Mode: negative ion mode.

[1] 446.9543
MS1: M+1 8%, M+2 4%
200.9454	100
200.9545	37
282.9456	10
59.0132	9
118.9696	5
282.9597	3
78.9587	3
Reads as inorganic or metal-containing ion. (p = 0.80). Elutes at 18.3 min.

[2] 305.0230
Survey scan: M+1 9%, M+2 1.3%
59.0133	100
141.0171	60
Probably not a sample metabolite as such: salt cluster ion, C8H12O8Na3-. (p = 0.97). Elutes at 18.4 min.

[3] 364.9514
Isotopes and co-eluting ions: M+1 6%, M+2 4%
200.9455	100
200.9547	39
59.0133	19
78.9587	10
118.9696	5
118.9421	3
Reads as inorganic or metal-containing ion. (p = 0.80). Elutes at 18.3 min.

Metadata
Organism or sample type: Mus musculus
Acquired on: Thermo Exactive Plus Orbitrap
Preparation in this study: BMDMs stimulated 9 h, harvested in cold saline; three-phase chloroform/methanol/water extraction, aqueous phase dried; HILIC amide column, Q Exactive Orbitrap, positive and negative mode, data-dependent MS2.
Method: HILIC, negative mode
Time: 9 h
Material: bone marrow-derived macrophages
Treatment: cystine starvation
Genotype: wild type
Study: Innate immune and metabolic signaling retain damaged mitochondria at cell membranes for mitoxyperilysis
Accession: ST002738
